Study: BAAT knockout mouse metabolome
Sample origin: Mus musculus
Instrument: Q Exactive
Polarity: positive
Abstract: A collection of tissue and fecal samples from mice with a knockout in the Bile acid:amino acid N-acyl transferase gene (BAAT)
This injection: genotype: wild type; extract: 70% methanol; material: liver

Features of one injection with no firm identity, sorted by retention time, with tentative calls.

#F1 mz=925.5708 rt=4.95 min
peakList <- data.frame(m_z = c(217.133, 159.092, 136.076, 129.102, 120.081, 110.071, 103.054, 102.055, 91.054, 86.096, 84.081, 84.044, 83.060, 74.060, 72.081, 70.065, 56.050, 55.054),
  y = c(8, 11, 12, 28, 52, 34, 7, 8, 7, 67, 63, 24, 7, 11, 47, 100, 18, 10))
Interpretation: Low-mass fragments fit 159.092 C10H11N2+, 136.076 C8H10NO+, 129.102 C6H13N2O+, 120.081 C8H10N+, 110.071 C5H8N3+, 103.054 C8H7+, 102.055 C4H8NO2+, 91.054 C7H7+, 86.096 C5H12N+, 84.081 C5H10N+, 84.044 C4H6NO+, 83.060 C4H7N2+, 74.060 C3H8NO+, 72.081 C4H10N+, 70.065 C4H8N+, 56.050 C3H6N+, 55.054 C4H7+.

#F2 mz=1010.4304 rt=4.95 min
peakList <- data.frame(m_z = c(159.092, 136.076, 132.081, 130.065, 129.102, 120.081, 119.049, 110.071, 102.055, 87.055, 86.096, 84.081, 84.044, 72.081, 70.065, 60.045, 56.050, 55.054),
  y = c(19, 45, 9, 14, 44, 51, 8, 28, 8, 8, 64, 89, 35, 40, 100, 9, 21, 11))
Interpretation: Low-mass fragments fit 159.092 C10H11N2+, 136.076 C8H10NO+, 132.081 C9H10N+, 130.065 C9H8N+, 129.102 C6H13N2O+, 120.081 C8H10N+, 110.071 C5H8N3+, 102.055 C4H8NO2+, 87.055 C3H7N2O+, 86.096 C5H12N+, 84.081 C5H10N+, 84.044 C4H6NO+, 72.081 C4H10N+, 70.065 C4H8N+, 60.045 C2H6NO+, 56.050 C3H6N+, 55.054 C4H7+.

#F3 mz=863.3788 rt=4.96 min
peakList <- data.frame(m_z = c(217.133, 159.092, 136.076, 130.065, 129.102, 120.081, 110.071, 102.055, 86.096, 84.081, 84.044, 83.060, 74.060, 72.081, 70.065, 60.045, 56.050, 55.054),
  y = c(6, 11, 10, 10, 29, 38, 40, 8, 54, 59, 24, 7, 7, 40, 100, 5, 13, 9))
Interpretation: Low-mass fragments fit 159.092 C10H11N2+, 136.076 C8H10NO+, 130.065 C9H8N+, 129.102 C6H13N2O+, 120.081 C8H10N+, 110.071 C5H8N3+, 102.055 C4H8NO2+, 86.096 C5H12N+, 84.081 C5H10N+, 84.044 C4H6NO+, 83.060 C4H7N2+, 74.060 C3H8NO+, 72.081 C4H10N+, 70.065 C4H8N+, 60.045 C2H6NO+, 56.050 C3H6N+, 55.054 C4H7+.

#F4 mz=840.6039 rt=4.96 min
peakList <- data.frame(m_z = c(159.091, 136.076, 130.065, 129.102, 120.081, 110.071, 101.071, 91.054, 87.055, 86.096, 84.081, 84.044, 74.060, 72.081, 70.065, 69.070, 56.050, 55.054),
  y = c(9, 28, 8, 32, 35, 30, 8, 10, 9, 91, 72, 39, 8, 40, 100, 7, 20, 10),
  label = c(NA, NA, NA, NA, NA, NA, NA, "C7H7+", NA, NA, NA, NA, NA, NA, NA, "C5H9+", NA, "C4H7+"))
Interpretation: Ion formula probably C43H86NO14+. The call may need more than this one scan.

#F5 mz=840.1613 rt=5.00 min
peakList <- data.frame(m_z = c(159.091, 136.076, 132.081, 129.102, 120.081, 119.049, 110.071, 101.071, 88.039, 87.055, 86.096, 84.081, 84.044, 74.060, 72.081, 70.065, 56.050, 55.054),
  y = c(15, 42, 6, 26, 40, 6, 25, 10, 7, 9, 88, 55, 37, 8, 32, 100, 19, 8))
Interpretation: Low-mass fragments fit 159.091 C10H11N2+, 136.076 C8H10NO+, 132.081 C9H10N+, 129.102 C6H13N2O+, 120.081 C8H10N+, 110.071 C5H8N3+, 101.071 C4H9N2O+, 88.039 C3H6NO2+, 87.055 C3H7N2O+, 86.096 C5H12N+, 84.081 C5H10N+, 84.044 C4H6NO+, 74.060 C3H8NO+, 72.081 C4H10N+, 70.065 C4H8N+, 56.050 C3H6N+, 55.054 C4H7+.

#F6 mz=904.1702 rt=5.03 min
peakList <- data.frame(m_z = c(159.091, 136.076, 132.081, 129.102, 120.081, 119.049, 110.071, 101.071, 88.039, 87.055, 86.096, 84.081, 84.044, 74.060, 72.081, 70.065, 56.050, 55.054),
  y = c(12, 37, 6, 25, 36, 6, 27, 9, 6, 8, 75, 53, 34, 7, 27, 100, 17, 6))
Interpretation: Low-mass fragments fit 159.091 C10H11N2+, 136.076 C8H10NO+, 132.081 C9H10N+, 129.102 C6H13N2O+, 120.081 C8H10N+, 110.071 C5H8N3+, 101.071 C4H9N2O+, 88.039 C3H6NO2+, 87.055 C3H7N2O+, 86.096 C5H12N+, 84.081 C5H10N+, 84.044 C4H6NO+, 74.060 C3H8NO+, 72.081 C4H10N+, 70.065 C4H8N+, 56.050 C3H6N+, 55.054 C4H7+.

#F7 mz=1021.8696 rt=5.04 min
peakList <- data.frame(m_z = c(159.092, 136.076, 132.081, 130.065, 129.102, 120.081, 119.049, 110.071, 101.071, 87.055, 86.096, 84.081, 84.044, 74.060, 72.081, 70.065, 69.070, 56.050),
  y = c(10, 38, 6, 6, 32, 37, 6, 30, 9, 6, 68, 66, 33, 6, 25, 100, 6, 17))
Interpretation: Low-mass fragments fit 159.092 C10H11N2+, 136.076 C8H10NO+, 132.081 C9H10N+, 130.065 C9H8N+, 129.102 C6H13N2O+, 120.081 C8H10N+, 110.071 C5H8N3+, 101.071 C4H9N2O+, 87.055 C3H7N2O+, 86.096 C5H12N+, 84.081 C5H10N+, 84.044 C4H6NO+, 74.060 C3H8NO+, 72.081 C4H10N+, 70.065 C4H8N+, 69.070 C5H9+, 56.050 C3H6N+.

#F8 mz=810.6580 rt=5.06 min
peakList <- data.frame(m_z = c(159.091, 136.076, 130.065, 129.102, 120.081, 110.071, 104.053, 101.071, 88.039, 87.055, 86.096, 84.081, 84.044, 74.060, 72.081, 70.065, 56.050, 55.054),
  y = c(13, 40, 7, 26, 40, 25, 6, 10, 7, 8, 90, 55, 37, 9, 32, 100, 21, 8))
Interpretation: Low-mass fragments fit 159.091 C10H11N2+, 136.076 C8H10NO+, 130.065 C9H8N+, 129.102 C6H13N2O+, 120.081 C8H10N+, 110.071 C5H8N3+, 101.071 C4H9N2O+, 88.039 C3H6NO2+, 87.055 C3H7N2O+, 86.096 C5H12N+, 84.081 C5H10N+, 84.044 C4H6NO+, 74.060 C3H8NO+, 72.081 C4H10N+, 70.065 C4H8N+, 56.050 C3H6N+, 55.054 C4H7+.

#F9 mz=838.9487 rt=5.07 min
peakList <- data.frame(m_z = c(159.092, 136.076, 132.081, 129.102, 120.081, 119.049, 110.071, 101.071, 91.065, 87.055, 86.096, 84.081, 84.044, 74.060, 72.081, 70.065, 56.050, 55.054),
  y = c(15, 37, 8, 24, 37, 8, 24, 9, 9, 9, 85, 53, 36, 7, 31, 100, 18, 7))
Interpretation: Low-mass fragments fit 159.092 C10H11N2+, 136.076 C8H10NO+, 132.081 C9H10N+, 129.102 C6H13N2O+, 120.081 C8H10N+, 110.071 C5H8N3+, 101.071 C4H9N2O+, 87.055 C3H7N2O+, 86.096 C5H12N+, 84.081 C5H10N+, 84.044 C4H6NO+, 74.060 C3H8NO+, 72.081 C4H10N+, 70.065 C4H8N+, 56.050 C3H6N+, 55.054 C4H7+.

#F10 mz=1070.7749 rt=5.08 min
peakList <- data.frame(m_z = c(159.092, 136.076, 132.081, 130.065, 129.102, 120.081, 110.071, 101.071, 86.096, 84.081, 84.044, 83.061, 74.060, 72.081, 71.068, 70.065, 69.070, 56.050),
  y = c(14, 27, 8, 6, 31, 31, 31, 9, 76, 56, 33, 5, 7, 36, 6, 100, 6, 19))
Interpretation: Low-mass fragments fit 136.076 C8H10NO+, 132.081 C9H10N+, 130.065 C9H8N+, 129.102 C6H13N2O+, 120.081 C8H10N+, 110.071 C5H8N3+, 101.071 C4H9N2O+, 86.096 C5H12N+, 84.081 C5H10N+, 84.044 C4H6NO+, 83.061 C4H7N2+, 74.060 C3H8NO+, 72.081 C4H10N+, 70.065 C4H8N+, 69.070 C5H9+, 56.050 C3H6N+.

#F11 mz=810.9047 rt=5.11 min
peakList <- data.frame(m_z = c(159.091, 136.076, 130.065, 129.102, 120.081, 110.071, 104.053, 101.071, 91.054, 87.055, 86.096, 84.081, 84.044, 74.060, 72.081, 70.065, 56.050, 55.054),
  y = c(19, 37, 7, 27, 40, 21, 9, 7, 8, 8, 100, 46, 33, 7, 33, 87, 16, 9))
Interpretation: Low-mass fragments fit 159.091 C10H11N2+, 136.076 C8H10NO+, 130.065 C9H8N+, 129.102 C6H13N2O+, 120.081 C8H10N+, 110.071 C5H8N3+, 101.071 C4H9N2O+, 91.054 C7H7+, 87.055 C3H7N2O+, 86.096 C5H12N+, 84.081 C5H10N+, 84.044 C4H6NO+, 74.060 C3H8NO+, 72.081 C4H10N+, 70.065 C4H8N+, 56.050 C3H6N+, 55.054 C4H7+.

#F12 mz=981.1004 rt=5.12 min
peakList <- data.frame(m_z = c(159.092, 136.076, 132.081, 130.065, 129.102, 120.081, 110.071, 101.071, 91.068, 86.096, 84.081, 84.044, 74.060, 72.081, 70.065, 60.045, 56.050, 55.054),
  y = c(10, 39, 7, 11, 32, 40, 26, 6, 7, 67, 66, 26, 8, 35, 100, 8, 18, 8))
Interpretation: Low-mass fragments fit 159.092 C10H11N2+, 136.076 C8H10NO+, 132.081 C9H10N+, 130.065 C9H8N+, 129.102 C6H13N2O+, 120.081 C8H10N+, 110.071 C5H8N3+, 101.071 C4H9N2O+, 86.096 C5H12N+, 84.081 C5H10N+, 84.044 C4H6NO+, 74.060 C3H8NO+, 72.081 C4H10N+, 70.065 C4H8N+, 60.045 C2H6NO+, 56.050 C3H6N+, 55.054 C4H7+.

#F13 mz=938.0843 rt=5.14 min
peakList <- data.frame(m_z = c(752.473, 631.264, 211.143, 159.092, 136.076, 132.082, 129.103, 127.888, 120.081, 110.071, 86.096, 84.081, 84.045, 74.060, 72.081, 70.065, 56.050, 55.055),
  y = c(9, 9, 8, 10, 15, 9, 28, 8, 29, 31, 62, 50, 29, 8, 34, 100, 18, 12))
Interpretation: Low-mass fragments fit 159.092 C10H11N2+, 136.076 C8H10NO+, 129.103 C6H13N2O+, 120.081 C8H10N+, 110.071 C5H8N3+, 86.096 C5H12N+, 84.081 C5H10N+, 84.045 C4H6NO+, 74.060 C3H8NO+, 72.081 C4H10N+, 70.065 C4H8N+, 56.050 C3H6N+, 55.055 C4H7+.

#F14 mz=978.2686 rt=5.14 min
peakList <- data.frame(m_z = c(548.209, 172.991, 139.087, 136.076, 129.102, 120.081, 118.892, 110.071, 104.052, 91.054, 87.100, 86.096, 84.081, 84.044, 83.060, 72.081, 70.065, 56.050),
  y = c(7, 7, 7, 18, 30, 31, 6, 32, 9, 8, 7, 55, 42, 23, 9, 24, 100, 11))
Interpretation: Low-mass fragments fit 136.076 C8H10NO+, 129.102 C6H13N2O+, 120.081 C8H10N+, 110.071 C5H8N3+, 91.054 C7H7+, 86.096 C5H12N+, 84.081 C5H10N+, 84.044 C4H6NO+, 83.060 C4H7N2+, 72.081 C4H10N+, 70.065 C4H8N+, 56.050 C3H6N+.

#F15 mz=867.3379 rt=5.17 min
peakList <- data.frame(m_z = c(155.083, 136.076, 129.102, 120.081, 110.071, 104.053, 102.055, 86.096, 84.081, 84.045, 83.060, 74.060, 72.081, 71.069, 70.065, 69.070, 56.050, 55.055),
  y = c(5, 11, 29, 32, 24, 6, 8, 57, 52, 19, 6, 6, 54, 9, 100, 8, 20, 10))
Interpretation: Low-mass fragments fit 136.076 C8H10NO+, 129.102 C6H13N2O+, 120.081 C8H10N+, 110.071 C5H8N3+, 102.055 C4H8NO2+, 86.096 C5H12N+, 84.081 C5H10N+, 84.045 C4H6NO+, 83.060 C4H7N2+, 74.060 C3H8NO+, 72.081 C4H10N+, 70.065 C4H8N+, 69.070 C5H9+, 56.050 C3H6N+, 55.055 C4H7+.
